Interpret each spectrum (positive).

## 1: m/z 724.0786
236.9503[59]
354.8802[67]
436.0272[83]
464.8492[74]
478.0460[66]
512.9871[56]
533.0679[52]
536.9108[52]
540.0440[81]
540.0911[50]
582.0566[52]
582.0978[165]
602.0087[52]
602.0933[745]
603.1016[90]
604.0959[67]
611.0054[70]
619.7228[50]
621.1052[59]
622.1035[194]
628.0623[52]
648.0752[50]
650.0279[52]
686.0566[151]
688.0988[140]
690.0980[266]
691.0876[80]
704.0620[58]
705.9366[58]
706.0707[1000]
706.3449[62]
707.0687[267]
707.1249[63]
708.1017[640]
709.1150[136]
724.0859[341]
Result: Precursor loses H2O to 706.0707, HCl to 688.0988. RT = 1.0 min

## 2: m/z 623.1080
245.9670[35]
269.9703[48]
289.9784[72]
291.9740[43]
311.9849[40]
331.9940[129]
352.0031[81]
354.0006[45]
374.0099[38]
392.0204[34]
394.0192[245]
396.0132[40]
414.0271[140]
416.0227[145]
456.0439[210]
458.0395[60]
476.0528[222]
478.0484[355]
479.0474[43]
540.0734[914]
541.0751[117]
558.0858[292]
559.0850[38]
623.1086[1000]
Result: Formula candidates: C27H27O15S+ (score 0.33, explains 100%). RT = 5.4 min

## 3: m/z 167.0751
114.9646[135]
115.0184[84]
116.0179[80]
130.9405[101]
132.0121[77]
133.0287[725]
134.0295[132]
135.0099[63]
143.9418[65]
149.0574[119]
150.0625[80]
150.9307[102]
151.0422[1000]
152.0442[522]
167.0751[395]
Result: Reads as calcium adduct ion (CaC8H15O+). (p = 0.55). RT = 8.2 min

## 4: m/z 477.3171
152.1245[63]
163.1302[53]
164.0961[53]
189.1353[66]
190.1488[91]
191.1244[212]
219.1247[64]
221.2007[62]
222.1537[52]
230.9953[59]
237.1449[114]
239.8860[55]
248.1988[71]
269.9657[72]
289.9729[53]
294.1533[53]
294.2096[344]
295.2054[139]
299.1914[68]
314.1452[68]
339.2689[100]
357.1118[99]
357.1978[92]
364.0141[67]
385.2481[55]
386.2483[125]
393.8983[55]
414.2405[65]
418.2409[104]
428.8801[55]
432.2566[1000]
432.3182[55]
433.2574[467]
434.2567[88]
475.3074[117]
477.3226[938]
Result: Precursor loses C2H7N to 432.2566, C3H9N to 418.2409. RT = 8.4 min

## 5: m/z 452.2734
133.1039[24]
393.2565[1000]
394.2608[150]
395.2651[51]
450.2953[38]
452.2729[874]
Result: Formula candidates: C27H38N3OS+ (score 0.32, explains 90%). RT = 9.0 min

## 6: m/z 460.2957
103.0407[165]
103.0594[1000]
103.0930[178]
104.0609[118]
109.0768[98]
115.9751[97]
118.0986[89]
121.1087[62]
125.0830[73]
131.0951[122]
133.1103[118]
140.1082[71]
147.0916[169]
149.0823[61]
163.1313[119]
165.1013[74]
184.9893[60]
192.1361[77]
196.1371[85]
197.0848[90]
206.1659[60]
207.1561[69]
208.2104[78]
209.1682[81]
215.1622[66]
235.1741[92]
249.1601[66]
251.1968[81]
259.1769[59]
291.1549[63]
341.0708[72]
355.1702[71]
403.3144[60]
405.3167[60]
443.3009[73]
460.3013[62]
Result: By mass alone: 163.1313 C8H19O3+, 118.0986 C4H12N3O+, 109.0768 C6H9N2+. RT = 9.9 min

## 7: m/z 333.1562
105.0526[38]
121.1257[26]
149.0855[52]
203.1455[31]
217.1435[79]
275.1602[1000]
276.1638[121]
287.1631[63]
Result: Formula candidates: C14H26N2O5P+ (score 0.10, explains 65%). RT = 10.2 min

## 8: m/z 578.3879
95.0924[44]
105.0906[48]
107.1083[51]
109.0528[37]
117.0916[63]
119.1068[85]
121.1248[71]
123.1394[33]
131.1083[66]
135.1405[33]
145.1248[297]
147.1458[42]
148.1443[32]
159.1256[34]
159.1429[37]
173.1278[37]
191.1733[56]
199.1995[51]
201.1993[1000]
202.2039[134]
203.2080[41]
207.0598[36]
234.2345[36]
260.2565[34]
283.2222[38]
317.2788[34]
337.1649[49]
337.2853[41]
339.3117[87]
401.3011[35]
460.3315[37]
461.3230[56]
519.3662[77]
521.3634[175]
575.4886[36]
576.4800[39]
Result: By mass alone: 131.1083 C7H15O2+, 119.1068 C6H15O2+. RT = 10.8 min

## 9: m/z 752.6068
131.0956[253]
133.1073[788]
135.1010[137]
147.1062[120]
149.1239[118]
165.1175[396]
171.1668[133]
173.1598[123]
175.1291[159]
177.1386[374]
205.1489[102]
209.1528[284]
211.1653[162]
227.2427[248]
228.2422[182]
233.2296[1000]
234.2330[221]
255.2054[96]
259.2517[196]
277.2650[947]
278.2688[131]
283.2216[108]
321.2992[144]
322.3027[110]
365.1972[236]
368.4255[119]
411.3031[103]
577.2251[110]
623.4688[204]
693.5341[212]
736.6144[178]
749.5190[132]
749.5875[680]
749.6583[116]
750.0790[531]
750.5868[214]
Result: Precursor loses C3H9N to 693.5341. By mass alone: 135.1010 C6H15O3+. RT = 11.2 min

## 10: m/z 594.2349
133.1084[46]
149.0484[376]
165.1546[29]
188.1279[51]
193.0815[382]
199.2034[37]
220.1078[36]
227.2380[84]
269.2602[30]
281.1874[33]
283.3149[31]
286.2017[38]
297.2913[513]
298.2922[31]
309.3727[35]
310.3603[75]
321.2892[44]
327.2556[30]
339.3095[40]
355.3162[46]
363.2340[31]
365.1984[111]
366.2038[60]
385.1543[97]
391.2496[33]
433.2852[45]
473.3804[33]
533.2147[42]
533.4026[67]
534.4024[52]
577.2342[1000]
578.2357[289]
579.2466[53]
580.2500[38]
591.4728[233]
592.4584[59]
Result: Formula candidates: C26H42Cl2N3O8+ (score 0.10, explains 77%). RT = 11.2 min

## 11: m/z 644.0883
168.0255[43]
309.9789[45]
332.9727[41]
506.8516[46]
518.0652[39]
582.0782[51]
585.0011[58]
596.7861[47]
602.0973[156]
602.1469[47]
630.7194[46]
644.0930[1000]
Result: Formula candidates: C28H22NO17+ (score 0.24, explains 66%). RT = 17.3 min

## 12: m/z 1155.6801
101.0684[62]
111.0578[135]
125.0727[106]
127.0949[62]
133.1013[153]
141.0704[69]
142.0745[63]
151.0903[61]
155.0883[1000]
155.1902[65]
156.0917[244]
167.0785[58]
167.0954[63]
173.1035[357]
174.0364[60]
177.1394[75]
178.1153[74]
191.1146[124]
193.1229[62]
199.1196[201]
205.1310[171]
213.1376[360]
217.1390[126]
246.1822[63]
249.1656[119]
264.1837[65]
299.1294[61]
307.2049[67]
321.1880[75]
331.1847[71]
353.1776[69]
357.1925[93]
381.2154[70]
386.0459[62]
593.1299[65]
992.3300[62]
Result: By mass alone: 141.0704 C11H9+, 125.0727 C6H9N2O+. RT = 18.7 min

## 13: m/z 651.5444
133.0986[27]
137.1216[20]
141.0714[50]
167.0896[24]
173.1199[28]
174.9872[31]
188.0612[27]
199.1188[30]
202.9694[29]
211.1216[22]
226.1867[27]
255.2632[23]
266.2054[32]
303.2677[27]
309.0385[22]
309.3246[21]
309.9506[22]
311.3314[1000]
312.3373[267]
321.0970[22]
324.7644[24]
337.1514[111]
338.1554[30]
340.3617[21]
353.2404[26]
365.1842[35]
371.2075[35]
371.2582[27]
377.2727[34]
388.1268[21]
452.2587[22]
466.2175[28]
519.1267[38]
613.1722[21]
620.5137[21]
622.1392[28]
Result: Formula candidates: C42H71N2O3+ (score 0.14, explains 71%). RT = 18.8 min

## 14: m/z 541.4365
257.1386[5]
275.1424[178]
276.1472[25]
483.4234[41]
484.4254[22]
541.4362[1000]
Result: Formula candidates: C34H57N2O3+ (score 0.20, explains 100%). RT = 19.2 min

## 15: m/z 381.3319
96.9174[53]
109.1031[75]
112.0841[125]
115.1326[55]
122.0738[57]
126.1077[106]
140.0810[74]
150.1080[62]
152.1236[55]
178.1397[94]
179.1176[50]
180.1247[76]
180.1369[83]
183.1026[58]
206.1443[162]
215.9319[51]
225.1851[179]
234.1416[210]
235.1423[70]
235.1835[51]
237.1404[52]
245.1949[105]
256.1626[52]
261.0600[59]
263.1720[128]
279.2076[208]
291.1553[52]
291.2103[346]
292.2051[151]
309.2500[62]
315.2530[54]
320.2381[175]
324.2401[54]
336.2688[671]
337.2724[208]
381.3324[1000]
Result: By mass alone: 109.1031 C8H13+. RT = 20.5 min

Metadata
Organism listed for the study: Colostethus panamansis
Instrument: maXis
Study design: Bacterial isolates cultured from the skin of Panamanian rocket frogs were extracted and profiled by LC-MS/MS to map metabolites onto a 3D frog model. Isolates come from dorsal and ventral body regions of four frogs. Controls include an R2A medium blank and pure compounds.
Extract: ethyl acetate
Medium: R2A broth
Setting: dorsal skin
Data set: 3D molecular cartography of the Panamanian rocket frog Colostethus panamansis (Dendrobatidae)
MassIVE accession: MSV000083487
